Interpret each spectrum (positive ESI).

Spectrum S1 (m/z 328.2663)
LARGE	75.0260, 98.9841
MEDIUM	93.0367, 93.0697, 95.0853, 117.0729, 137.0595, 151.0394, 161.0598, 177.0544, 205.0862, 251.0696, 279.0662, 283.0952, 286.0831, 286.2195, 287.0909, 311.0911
Best ion formula, uncertain: C19H38NOS+. A better scan would help confirm this. Much of the strong signal is not assigned to this ion. RT 10.1 min.

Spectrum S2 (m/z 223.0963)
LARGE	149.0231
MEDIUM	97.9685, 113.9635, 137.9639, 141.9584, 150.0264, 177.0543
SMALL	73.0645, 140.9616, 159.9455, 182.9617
[M+H]+ of C12H14O4; best candidate, uncertain: Diethyl phthalate, CCOC(=O)c1ccccc1C(=O)OCC. Confidence 0.63. RT 10.1 min.
Fragment ions: 177.0543: C10H9O3+ (C2H6O lost); 149.0231: C8H5O3+ (C4H10O lost)
Ranked candidates for C12H14O4 [M+H]+: Diethyl phthalate, CCOC(=O)c1ccccc1C(=O)OCC: 0.63; something else: 0.37

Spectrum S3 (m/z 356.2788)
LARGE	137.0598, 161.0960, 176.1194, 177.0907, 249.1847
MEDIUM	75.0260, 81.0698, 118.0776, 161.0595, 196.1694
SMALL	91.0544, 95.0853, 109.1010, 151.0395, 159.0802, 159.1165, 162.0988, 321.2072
[M+NH4]+ of C20H34O4; best candidate, uncertain: 1,4-bis(2-tert-butylperoxypropan-2-yl)benzene, CC(C)(C)OOC(C)(C)c1ccc(C(C)(C)OOC(C)(C)C)cc1. Confidence 0.53. RT 10.1 min.
Fragment ions: 196.1694: C12H22NO+ (C8H16O3 lost); 177.0907: C11H13O2+ (C9H25NO2 lost); 176.1194: C12H16O+•; 161.0960: C11H13O+ (C9H25NO3 lost); 161.0595: C10H9O2+ (C10H29NO2 lost); 159.1165: C12H15+ (C8H23NO4 lost); 159.0802: C11H11O+ (C9H27NO3 lost); 151.0395: C8H7O3+; 137.0598: C8H9O2+; 118.0776: C9H10+•; 109.1010: C8H13+; 95.0853: C7H11+; 91.0544: C7H7+; 81.0698: C6H9+
Ranked candidates for C20H34O4 [M+NH4]+: 1,4-bis(2-tert-butylperoxypropan-2-yl)benzene, CC(C)(C)OOC(C)(C)c1ccc(C(C)(C)OOC(C)(C)C)cc1: 0.53; something else: 0.47

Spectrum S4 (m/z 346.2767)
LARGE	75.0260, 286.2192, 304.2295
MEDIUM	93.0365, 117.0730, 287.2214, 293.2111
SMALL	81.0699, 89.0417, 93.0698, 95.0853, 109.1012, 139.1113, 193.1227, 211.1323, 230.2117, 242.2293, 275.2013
Precursor loses C3H6 to 304.2295. Formula candidates: C19H40NO2S+ 0.13. RT 10.1 min.

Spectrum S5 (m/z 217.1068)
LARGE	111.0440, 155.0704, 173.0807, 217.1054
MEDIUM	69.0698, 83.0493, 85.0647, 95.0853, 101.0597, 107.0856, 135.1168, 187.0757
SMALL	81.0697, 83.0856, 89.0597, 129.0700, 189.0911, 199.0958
Tentatively Lactone G (AA-DEG), O=C1CCCCC(=O)OCCOCCO1 or a related isomer (C10H16O5, [M+H]+). Confidence 0.65. RT 10.1 min.
Fragment ions: 217.1054: precursor; 199.0958: C10H15O4+ (H2O lost); 173.0807: C8H13O4+ (C2H4O lost); 155.0704: C8H11O3+ (C2H6O2 lost); 111.0440: C6H7O2+ (C4H10O3 lost); 107.0856: C8H11+ (C2H6O5 lost); 101.0597: C5H9O2+ (C5H8O3 lost); 95.0853: C7H11+ (C3H6O5 lost); 89.0597: C4H9O2+ (C6H8O3 lost); 85.0647: C5H9O+ (C5H8O4 lost); 83.0856: C6H11+ (C4H6O5 lost); 83.0493: C5H7O+ (C5H10O4 lost); 81.0697: C6H9+ (C4H8O5 lost); 69.0698: C5H9+ (C5H8O5 lost)
Ranked candidates: Lactone G (AA-DEG), O=C1CCCCC(=O)OCCOCCO1 as [M+H]+: 0.46; bis(2-hydroxyethyl) hexanedioate, O=C(CCCCC(=O)OCCO)OCCO as [M+H-H2O]+: 0.07; 6-[2-(2-hydroxyethoxy)ethoxy]-6-oxohexanoic acid, O=C(O)CCCCC(=O)OCCOCCO as [M+H-H2O]+: 0.06; something else: 0.41

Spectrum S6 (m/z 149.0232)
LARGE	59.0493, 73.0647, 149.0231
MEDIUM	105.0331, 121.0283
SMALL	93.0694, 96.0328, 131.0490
Best ion formula, uncertain: C8H5O3+. Possibly formed in the source. RT 10.1 min.

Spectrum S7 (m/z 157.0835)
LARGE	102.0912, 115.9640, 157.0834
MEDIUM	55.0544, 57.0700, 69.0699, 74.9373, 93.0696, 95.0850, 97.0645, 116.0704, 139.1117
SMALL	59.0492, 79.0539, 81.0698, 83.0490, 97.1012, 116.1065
Best ion formula, uncertain: C6H14NaO3+. Much of the strong signal is not assigned to this ion. RT 10.1 min.

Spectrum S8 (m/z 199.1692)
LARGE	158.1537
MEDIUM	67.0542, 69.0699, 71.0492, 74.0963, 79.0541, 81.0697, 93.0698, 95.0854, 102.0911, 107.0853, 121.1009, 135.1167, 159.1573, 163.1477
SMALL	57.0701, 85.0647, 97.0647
Ion C12H23O2+, likely [M+H]+ of C12H22O2; structure open. Much of the strong signal is not assigned to this ion. RT 10.1 min.

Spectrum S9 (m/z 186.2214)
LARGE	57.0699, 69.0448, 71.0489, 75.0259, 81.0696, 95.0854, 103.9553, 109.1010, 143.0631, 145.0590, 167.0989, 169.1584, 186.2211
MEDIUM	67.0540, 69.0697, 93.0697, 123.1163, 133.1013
Best ion formula, uncertain: C12H28N+. A better scan would help confirm this. Much of the strong signal is not assigned to this ion. RT 10.2 min.

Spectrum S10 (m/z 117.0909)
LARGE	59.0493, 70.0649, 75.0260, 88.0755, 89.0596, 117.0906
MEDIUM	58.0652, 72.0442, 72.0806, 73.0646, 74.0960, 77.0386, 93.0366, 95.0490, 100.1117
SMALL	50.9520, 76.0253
The ion at 59.0493 would be the monomer if this is a proton-bound dimer. Precursor loses C2H4 to 89.0596. Fragments with one fitting formula: 89.0596 C4H9O2+, 88.0755 C4H10NO+, 72.0806 C4H10N+, 72.0442 C3H6NO+, 70.0649 C4H8N+, 59.0493 C3H7O+, 58.0652 C3H8N+. Possible markers: 89.0596 (polyethylene glycol unit), 70.0649 (proline immonium). RT 10.2 min.

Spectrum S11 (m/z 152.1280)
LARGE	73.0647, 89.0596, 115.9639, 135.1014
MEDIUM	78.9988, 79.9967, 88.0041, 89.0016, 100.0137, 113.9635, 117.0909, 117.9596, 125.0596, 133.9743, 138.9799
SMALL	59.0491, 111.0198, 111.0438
[M+NH4]+ of C6H14O3; best candidate, uncertain: 2-(2-Ethoxyethoxy)ethanol, CCOCCOCCO. Confidence 0.67. RT 10.2 min.
Fragment ions: 135.1014: C6H15O3+ (NH3 lost); 117.0909: C6H13O2+ (H2O + NH3 lost); 89.0596: C4H9O2+ (C2H9NO lost); 73.0647: C4H9O+ (C2H9NO2 lost); 59.0491: C3H7O+ (C3H11NO2 lost)
Ranked candidates for C6H14O3 [M+NH4]+: 2-(2-Ethoxyethoxy)ethanol, CCOCCOCCO: 0.67; something else: 0.33

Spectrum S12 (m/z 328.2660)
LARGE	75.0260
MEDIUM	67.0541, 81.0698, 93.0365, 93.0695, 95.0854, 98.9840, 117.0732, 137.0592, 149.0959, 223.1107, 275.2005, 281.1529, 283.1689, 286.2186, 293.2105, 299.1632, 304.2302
Best ion formula, uncertain: C19H38NOS+. A better scan would help confirm this. Confidence 0.80. RT 10.2 min.
Fragment ions: 286.2186: C16H32NOS+ (C3H6 lost); 149.0959: C10H13O+ (C9H25NS lost); 117.0732: C6H13S+; 95.0854: C7H11+; 93.0695: C7H9+; 93.0365: C3H9OS+; 81.0698: C6H9+; 75.0260: C3H7S+; 67.0541: C5H7+

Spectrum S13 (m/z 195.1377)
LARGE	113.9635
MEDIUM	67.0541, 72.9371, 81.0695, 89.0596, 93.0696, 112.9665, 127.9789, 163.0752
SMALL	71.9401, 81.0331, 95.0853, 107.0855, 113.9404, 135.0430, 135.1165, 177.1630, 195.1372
Ion C12H19O2+, likely [M+H]+ of C12H18O2; structure open. Much of the strong signal is not assigned to this ion. RT 10.2 min.

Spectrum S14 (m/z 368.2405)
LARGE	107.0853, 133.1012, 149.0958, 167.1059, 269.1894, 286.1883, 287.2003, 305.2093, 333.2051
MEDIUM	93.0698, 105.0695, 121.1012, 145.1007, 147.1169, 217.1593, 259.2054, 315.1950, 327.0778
Fragments with one fitting formula: 147.1169 C11H15+, 145.1007 C11H13+, 133.1012 C10H13+, 121.1012 C9H13+, 107.0853 C8H11+, 105.0695 C8H9+, 93.0698 C7H9+. RT 10.2 min.

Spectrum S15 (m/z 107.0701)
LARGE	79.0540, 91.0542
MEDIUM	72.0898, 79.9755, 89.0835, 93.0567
Ion formula C4H11O3+; adduct and structure open. A better scan would help confirm this. Much of the strong signal is not assigned to this ion. RT 10.2 min.

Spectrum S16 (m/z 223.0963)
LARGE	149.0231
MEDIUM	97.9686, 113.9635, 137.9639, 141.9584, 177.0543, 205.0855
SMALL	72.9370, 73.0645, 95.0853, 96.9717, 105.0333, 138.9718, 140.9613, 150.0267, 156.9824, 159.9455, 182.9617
[M+H]+ of C12H14O4; best candidate, uncertain: Diethyl phthalate, CCOC(=O)c1ccccc1C(=O)OCC. Confidence 0.63. RT 10.3 min.
Fragment ions: 205.0855: C12H13O3+ (H2O lost); 177.0543: C10H9O3+ (C2H6O lost); 149.0231: C8H5O3+ (C4H10O lost); 105.0333: C7H5O+ (C5H10O3 lost)
Ranked candidates for C12H14O4 [M+H]+: Diethyl phthalate, CCOC(=O)c1ccccc1C(=O)OCC: 0.63; something else: 0.37

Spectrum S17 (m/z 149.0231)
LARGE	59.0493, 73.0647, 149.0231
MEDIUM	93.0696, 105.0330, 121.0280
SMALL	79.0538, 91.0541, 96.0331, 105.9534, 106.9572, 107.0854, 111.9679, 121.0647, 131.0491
Best ion formula, uncertain: C8H5O3+. The call may need more than this one scan. RT 10.3 min.

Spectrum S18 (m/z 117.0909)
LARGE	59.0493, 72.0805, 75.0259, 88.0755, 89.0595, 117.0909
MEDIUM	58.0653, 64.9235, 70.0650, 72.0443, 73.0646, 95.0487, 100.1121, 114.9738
Best ion formula, uncertain: C6H13O2+. RT 10.3 min.

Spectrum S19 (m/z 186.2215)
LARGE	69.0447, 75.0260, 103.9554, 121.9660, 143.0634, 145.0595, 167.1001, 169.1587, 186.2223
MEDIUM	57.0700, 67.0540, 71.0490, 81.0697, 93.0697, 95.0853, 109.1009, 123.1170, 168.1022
Best ion formula, uncertain: C12H28N+. A better scan would help confirm this. Much of the strong signal is not assigned to this ion. RT 10.3 min.

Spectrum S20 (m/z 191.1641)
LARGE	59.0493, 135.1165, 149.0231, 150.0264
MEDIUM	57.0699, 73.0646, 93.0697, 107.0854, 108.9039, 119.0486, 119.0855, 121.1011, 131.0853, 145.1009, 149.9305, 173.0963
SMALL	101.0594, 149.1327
Ion C10H23O3+, likely [M+H]+ of C10H22O3; structure open. RT 10.4 min.

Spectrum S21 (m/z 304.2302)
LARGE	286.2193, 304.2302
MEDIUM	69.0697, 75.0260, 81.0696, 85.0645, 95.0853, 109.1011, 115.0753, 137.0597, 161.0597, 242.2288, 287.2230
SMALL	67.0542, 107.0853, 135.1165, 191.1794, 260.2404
Precursor loses H2O to 286.2193. Formula candidates: C16H34NO2S+ 0.86. Top candidate: [M+H]+ of C16H33NO2S. Under C16H34NO2S+: fragments: 286.2193 C16H32NOS+, 115.0753 C6H11O2+, 109.1011 C8H13+, 107.0853 C8H11+, 95.0853 C7H11+, 85.0645 C5H9O+, 81.0696 C6H9+, 75.0260 C3H7S+, 69.0697 C5H9+. RT 10.4 min.

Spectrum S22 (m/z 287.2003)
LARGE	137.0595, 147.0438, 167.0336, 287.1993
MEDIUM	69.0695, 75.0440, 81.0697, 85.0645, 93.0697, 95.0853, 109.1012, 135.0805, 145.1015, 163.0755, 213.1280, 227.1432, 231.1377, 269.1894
Best ion formula, uncertain: C19H27O2+. Confidence 0.68. RT 10.4 min.
Fragment ions: 287.1993: precursor; 269.1894: C19H25O+ (H2O lost); 231.1377: C15H19O2+ (C4H8 lost); 227.1432: C16H19O+ (C3H8O lost); 213.1280: C15H17O+ (C4H10O lost); 163.0755: C10H11O2+ (C9H16 lost); 147.0438: C9H7O2+ (C10H20 lost); 145.1015: C11H13+ (C8H14O2 lost); 137.0595: C8H9O2+ (C11H18 lost); 135.0805: C9H11O+ (C10H16O lost); 109.1012: C8H13+ (C11H14O2 lost); 95.0853: C7H11+ (C12H16O2 lost); 93.0697: C7H9+ (C12H18O2 lost); 85.0645: C5H9O+; 81.0697: C6H9+; 75.0440: C3H7O2+; 69.0695: C5H9+

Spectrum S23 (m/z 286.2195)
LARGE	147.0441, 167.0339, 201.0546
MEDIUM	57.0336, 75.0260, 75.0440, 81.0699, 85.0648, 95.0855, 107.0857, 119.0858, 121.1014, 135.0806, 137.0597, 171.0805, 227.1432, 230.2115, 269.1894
Fragments with one fitting formula: 95.0855 C7H11+, 81.0699 C6H9+, 75.0440 C3H7O2+, 57.0336 C3H5O+. RT 10.4 min.

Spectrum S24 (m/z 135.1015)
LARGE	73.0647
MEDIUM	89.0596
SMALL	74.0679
[M+H]+ of C6H14O3, probably 2-(2-Ethoxyethoxy)ethanol, CCOCCOCCO. Confidence 0.80. RT 10.4 min.
Fragment ions: 89.0596: C4H9O2+ (C2H6O lost); 73.0647: C4H9O+ (*CCOCC)
Ranked candidates for C6H14O3 [M+H]+: 2-(2-Ethoxyethoxy)ethanol, CCOCCOCCO: 0.80; something else: 0.20

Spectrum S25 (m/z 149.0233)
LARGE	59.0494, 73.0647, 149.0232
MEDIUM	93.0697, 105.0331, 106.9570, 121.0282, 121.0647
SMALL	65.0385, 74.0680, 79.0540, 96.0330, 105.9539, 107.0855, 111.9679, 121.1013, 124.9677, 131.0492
Ion formula C8H5O3+; adduct and structure open. Possibly formed in the source. RT 10.5 min.

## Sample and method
Listed for the study as a whole: Aspergillaceae sp., Meruliaceae sp.
Mass spectrometer: Q Exactive Plus
Extract: 50/50 methanol/water
Material: unwetted wood shavings
Dataset: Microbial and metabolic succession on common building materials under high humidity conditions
Keywords: metabolomics, built environment, wood
